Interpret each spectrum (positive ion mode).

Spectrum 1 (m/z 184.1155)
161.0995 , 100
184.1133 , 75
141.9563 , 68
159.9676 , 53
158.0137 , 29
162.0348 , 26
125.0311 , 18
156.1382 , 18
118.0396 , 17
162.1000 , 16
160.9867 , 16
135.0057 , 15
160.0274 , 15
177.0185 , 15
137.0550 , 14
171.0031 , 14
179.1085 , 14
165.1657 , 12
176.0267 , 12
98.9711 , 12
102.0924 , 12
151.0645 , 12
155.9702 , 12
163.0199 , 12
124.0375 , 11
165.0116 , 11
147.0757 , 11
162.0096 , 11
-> Formula: undetermined. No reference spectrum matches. Observed at 5.1 min.

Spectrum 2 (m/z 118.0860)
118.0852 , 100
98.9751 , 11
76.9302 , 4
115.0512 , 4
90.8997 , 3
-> The ion is C5H12NO2+. Observed at 5.1 min.

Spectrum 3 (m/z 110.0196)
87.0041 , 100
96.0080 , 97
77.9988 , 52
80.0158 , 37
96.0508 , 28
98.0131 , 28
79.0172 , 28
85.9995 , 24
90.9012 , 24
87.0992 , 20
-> Probably not a sample metabolite as such: magnesium adduct ion, MgC2H7O2Na+. This scan alone may not settle the call. Estimated probability 0.80. Observed at 5.1 min.

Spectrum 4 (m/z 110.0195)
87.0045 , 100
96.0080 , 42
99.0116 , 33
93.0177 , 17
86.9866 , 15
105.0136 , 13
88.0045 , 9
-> Probably not a sample metabolite as such: magnesium adduct ion, MgC2H7O2Na+. Estimated probability 0.81. Observed at 5.1 min.

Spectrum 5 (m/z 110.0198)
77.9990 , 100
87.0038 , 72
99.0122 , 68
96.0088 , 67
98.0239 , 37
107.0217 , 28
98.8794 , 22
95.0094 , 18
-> Probably not a sample metabolite as such: magnesium adduct ion, MgC2H7O2Na+. This scan alone may not settle the call. Estimated probability 0.78. Observed at 5.2 min.

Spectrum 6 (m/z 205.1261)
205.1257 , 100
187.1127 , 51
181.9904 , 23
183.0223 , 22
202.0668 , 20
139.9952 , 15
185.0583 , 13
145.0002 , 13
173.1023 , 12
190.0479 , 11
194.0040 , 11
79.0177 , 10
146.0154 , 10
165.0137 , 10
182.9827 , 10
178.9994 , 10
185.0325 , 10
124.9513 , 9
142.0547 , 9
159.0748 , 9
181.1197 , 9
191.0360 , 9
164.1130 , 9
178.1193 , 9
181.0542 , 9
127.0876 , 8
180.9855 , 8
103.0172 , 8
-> Formula: undetermined. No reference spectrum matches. Observed at 5.2 min.

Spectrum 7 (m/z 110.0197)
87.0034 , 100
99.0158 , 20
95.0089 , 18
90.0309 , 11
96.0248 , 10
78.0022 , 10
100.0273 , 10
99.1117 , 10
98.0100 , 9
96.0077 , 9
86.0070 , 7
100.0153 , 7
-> Probably not a sample metabolite as such: magnesium adduct ion, MgC2H7O2Na+. This scan alone may not settle the call. Estimated probability 0.80. Observed at 5.2 min.

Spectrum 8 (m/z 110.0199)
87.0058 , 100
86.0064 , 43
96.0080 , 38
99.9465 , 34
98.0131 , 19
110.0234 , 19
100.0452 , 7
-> Probably not a sample metabolite as such: magnesium adduct ion, MgC2H7O2Na+. This scan alone may not settle the call. Estimated probability 0.80. Observed at 5.3 min.

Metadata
Mass spectrometer: maXis
This injection: run type: pooled QC
Study: CalTech murine model autism study
Tags: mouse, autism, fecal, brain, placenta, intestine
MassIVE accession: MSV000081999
